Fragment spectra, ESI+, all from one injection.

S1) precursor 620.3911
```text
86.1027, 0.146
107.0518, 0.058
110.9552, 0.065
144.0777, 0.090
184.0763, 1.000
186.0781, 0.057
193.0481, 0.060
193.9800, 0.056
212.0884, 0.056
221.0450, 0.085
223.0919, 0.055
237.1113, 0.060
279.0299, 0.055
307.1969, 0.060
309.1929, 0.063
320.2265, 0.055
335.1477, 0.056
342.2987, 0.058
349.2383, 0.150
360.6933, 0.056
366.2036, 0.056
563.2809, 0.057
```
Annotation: Tentative composition C31H59NO9P+. It comes off at 7.4 min.

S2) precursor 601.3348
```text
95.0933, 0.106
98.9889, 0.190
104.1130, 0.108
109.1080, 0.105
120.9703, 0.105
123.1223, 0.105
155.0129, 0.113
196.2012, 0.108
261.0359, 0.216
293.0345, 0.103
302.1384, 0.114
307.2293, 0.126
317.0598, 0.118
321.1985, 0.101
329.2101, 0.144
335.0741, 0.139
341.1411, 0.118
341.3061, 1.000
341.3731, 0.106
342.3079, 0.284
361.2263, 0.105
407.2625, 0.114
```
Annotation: Tentatively the lipid LPI 18:0 (C27H53O12P, [M+H]+). It comes off at 7.3 min.

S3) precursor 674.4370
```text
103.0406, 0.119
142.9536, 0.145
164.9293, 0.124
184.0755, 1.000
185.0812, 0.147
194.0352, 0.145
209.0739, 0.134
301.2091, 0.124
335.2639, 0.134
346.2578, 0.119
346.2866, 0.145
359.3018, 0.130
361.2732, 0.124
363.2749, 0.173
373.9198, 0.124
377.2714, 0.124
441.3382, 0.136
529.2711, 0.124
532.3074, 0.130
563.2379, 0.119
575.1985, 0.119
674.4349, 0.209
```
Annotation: Tentative composition C35H65NO9P+. This scan alone may not settle the call. It comes off at 8.3 min.

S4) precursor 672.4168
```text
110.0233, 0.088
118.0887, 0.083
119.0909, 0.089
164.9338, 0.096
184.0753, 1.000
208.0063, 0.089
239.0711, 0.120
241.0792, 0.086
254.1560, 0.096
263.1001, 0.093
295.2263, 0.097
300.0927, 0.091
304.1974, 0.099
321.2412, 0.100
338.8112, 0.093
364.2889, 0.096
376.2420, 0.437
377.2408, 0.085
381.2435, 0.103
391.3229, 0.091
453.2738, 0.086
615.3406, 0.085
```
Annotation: Tentative composition C33H64NNaO9P+. This scan alone may not settle the call. It comes off at 8.0 min.

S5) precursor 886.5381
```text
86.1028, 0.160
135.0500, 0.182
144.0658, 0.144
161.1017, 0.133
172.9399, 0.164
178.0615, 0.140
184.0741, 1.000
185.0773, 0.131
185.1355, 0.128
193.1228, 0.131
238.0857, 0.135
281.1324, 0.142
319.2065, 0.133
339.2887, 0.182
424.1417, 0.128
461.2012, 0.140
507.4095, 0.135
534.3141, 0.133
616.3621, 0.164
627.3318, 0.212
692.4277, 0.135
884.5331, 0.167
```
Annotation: Tentative composition C46H81NO13P+. This scan alone may not settle the call. It comes off at 7.3 min.

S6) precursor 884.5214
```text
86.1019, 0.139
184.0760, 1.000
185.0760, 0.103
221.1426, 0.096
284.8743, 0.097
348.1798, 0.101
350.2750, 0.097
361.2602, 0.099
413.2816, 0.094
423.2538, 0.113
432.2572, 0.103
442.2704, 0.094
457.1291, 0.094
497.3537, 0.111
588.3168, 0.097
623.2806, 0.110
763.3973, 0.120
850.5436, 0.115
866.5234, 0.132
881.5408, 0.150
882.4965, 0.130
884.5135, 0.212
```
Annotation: Tentative composition C46H79NO13P+. This scan alone may not settle the call. It comes off at 7.8 min.

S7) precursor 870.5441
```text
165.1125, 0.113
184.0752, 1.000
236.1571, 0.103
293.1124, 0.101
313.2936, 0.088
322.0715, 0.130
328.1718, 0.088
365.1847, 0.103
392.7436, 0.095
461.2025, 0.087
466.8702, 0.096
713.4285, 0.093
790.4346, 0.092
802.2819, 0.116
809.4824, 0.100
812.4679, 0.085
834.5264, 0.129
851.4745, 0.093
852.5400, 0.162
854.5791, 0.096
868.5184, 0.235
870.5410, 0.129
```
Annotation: Mass differences fit 2 H2O to 834.5264. Tentative composition C46H81NO12P+. This scan alone may not settle the call. It comes off at 7.7 min.

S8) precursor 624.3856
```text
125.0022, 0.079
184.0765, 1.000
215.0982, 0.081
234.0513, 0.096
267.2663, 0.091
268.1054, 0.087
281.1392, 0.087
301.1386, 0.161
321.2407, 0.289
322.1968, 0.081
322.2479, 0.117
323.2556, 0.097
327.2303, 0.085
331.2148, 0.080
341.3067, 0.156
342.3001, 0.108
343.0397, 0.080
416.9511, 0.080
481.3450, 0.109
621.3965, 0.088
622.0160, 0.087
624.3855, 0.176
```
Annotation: Main product ions: 481.3450 C28H50O4P+, 341.3067 C21H41O3+, 321.2407 C20H33O3+. Tentative composition C30H59NO10P+. It comes off at 7.7 min.

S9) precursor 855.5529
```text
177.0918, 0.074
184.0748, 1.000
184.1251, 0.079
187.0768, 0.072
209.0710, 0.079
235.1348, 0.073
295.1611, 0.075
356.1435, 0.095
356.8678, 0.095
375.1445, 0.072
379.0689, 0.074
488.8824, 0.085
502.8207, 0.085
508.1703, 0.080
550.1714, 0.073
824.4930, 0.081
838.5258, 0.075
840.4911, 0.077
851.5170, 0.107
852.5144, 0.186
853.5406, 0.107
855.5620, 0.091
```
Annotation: Tentative composition C46H81NO11P+. The selected precursor is its M+1 isotope peak. It comes off at 8.3 min.

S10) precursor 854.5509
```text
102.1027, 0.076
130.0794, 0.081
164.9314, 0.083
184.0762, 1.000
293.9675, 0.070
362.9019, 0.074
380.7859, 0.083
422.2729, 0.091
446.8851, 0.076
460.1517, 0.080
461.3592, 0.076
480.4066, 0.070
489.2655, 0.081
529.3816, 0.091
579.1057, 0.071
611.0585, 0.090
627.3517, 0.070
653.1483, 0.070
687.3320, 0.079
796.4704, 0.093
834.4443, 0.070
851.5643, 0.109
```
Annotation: Fragment formulas: 529.3816 C33H54O3P+, 480.4066 C29H54NO4+. Tentative composition C46H81NO11P+. It comes off at 8.2 min.
Structure candidates for C46H80NO11P [M+H]+, most likely first: PC(18:4(6Z,9Z,12Z,15Z)/PGF1alpha), CCC=CCC=CCC=CCC=CCCCCC(=O)OCC(COP(=O)([O-])OCC[N+](C)(C)C)OC(=O)CCCCCCC1C(O)CC(O)C1C=CC(O)CCCCC, p=0.09; CCC=CCC(O)C=CC1C2CC(OO2)C1CC=CCCCC(=O)OC(COC(=O)CCCCCCCC=CCCCCCCCC)COP(=O)([O-])OCC[N+](C)(C)C, p=0.04; other, p=0.87

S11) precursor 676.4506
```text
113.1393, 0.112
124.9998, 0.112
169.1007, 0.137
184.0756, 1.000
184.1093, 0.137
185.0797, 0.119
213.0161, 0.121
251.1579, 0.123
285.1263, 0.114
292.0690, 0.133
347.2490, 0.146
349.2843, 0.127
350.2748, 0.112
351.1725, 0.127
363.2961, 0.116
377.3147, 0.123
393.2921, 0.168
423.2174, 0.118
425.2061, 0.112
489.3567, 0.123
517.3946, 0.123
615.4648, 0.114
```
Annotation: Tentative composition C35H67NO9P+. This scan alone may not settle the call. It comes off at 8.1 min.

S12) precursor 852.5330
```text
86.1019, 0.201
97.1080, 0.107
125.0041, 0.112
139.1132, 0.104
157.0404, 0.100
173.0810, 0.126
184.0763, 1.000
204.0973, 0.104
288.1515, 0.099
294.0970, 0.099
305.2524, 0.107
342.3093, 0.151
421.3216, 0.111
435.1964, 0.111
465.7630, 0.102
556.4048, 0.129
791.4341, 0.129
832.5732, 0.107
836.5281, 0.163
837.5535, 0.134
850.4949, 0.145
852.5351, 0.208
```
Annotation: Tentative composition C46H79NO11P+. This scan alone may not settle the call. It comes off at 8.2 min.

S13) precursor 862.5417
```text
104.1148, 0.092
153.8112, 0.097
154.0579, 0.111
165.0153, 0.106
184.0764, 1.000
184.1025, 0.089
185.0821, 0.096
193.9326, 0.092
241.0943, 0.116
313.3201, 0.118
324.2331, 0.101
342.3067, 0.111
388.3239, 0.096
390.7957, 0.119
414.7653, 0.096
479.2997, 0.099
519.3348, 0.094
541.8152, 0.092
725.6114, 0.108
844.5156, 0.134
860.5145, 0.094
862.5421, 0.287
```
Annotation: Tentative composition C44H81NO13P+. This scan alone may not settle the call. It comes off at 7.6 min.

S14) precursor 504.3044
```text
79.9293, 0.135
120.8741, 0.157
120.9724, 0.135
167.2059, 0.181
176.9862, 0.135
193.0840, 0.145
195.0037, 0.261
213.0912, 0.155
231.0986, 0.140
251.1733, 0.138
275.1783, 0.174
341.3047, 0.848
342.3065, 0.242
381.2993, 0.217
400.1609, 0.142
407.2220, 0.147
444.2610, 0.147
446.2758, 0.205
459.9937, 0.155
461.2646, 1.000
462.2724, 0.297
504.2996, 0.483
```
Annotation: Fragments: 461.2646 C21H43NaO7P+, 381.2993 C21H42NaO4+, 341.3047 C21H41O3+, 213.0912 C14H13O2+, 195.0037 C3H9NaO6P+. Tentatively the lipid LPE 18:0 (C23H48NO7P, [M+Na]+). It comes off at 7.4 min.

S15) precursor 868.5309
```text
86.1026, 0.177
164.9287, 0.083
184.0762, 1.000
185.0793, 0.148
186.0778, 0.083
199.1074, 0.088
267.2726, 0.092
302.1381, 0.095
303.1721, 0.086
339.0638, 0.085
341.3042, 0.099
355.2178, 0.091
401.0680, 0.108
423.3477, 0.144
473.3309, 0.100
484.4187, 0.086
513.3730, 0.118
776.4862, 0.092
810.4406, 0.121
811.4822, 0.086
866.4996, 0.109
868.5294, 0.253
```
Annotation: Tentative composition C46H79NO12P+. This scan alone may not settle the call. It comes off at 8.2 min.
Structure candidates for C46H78NO12P [M+H]+, most likely first: CCC=CCC=CCC=CCC=CCCCCC(=O)OC(COC(=O)CCCC=CCC1C(O)CC(O)OC1C=CC(O)CCCCC)COP(=O)([O-])OCC[N+](C)(C)C, p=0.10; CCC=CCC=CCC=CCC=CCCCCC(=O)OCC(COP(=O)([O-])OCC[N+](C)(C)C)OC(=O)CCCC=CCC1C(O)CC(O)OC1C=CC(O)CCCCC, p=0.09; CCCCCC(O)C=CC=CC=CC=CC(O)C(O)CCCC(=O)OC(COC(=O)CCCCCCCCc1oc(CCC)c(C)c1C)COP(=O)([O-])OCC[N+](C)(C)C, p=0.04; other, p=0.77

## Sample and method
Organism or sample type: Mus musculus
Acquired on: maXis
Preparation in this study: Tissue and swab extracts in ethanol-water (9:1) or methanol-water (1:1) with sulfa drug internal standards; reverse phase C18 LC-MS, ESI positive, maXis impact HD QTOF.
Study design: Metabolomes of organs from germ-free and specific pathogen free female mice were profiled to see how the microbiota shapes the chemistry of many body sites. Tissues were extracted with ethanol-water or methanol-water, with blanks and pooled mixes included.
Sample: health: healthy; genotype: specific pathogen free; extract: methanol-water (1:1); method: extraction methanol-water (1:1); C18 positive ESI; sex: female
Dataset: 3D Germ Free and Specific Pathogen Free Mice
